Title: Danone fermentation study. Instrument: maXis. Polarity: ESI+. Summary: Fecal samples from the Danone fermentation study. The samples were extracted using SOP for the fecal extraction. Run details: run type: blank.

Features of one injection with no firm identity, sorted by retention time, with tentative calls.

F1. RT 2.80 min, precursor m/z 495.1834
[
• 81.0325,"7" (C5H5O+)
• 105.0366,"7"
• 134.0732,"7"
• 140.0460,"7"
• 181.0495,"100" (C9H9O4+)
• 182.0507,"13"
• 199.0591,"29" (C9H11O5+)
• 247.0576,"9" (C11H12NaO5+)
• 283.1432,"8"
• 285.1820,"8" (C17H26NaO2+)
• 302.9928,"7"
• 325.0529,"8" (C12H14NaO9+)
• 325.0892,"29" (C13H18NaO8+)
• 333.1529,"7"
• 337.1520,"7"
• 343.0941,"24"
• 374.0909,"7"
• 375.1141,"11"
• 396.0517,"7"
• 413.9787,"7"
• 419.1710,"7" (C22H27O8+ (loss of H5NaO3))
• 495.1767,"27"
]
Best ion formula, uncertain: C22H32NaO11+. Confidence 0.82.

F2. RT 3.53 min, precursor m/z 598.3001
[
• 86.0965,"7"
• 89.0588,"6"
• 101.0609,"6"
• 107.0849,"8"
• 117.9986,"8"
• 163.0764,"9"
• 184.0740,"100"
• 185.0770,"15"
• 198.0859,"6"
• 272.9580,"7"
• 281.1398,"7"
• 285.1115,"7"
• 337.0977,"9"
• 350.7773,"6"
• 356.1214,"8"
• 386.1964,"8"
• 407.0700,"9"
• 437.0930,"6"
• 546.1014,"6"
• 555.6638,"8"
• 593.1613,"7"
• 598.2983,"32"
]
Fragments with one fitting formula: 107.0849 C8H11+, 89.0588 C4H9O2+, 86.0965 C5H12N+. No formula scored well. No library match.

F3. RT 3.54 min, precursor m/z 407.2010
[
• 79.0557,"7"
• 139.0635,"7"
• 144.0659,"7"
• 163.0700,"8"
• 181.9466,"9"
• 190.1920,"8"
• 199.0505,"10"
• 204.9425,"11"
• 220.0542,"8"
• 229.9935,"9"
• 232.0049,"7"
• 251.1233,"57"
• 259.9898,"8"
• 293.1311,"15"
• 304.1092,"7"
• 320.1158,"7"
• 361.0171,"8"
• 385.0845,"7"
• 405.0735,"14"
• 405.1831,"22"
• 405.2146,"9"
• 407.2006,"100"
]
Fragments with one fitting formula: 144.0659 C6H10NO3+. No formula scored well. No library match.

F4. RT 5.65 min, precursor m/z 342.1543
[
• 105.0328,"12" (C7H5O+)
• 163.0466,"3"
• 163.0753,"100" (C10H11O2+)
• 164.0754,"13"
• 178.9884,"3"
• 191.0571,"3"
• 203.1798,"5"
• 260.0903,"3"
• 261.1879,"3"
• 331.1914,"4"
]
Best ion formula, uncertain: C16H24NO7+. Confidence 0.60.

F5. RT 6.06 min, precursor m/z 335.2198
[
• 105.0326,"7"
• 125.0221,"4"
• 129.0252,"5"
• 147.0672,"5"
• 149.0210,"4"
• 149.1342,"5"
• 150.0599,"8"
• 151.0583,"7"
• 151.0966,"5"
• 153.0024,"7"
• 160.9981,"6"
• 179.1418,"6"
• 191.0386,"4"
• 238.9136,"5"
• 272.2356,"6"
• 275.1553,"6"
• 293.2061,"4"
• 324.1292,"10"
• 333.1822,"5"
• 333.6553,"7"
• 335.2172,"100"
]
Best ion formula, uncertain: C18H32NaO4+. This scan alone may not settle the call.

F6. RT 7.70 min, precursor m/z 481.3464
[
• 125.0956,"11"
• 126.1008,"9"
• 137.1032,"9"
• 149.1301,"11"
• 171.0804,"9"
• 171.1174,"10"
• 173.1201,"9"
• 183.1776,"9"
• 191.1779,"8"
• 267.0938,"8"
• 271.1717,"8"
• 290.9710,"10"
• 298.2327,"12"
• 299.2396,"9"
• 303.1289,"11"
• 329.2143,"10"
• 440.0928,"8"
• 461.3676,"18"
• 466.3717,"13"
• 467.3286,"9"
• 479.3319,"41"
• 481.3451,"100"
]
Fragments with one fitting formula: 171.1174 C13H15+. No formula scored well. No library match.

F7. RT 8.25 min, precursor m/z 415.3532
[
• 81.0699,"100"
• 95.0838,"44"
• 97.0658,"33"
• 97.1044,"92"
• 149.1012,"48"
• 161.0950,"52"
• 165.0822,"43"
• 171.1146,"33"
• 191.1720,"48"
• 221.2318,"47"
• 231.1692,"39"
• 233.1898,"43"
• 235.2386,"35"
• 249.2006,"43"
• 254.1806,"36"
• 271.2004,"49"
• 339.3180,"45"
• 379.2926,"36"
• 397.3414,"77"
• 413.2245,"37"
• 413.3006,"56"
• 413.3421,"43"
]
Mass differences fit H2O to 397.3414. Fragments with one fitting formula: 81.0699 C6H9+. No formula scored well. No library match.

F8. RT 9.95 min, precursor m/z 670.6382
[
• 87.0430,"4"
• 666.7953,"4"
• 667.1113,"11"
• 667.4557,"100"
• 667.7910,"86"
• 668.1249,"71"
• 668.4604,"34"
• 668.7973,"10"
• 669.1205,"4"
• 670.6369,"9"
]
Best ion formula, uncertain: C41H84NO5+. Much of the strong signal is not assigned to this ion.
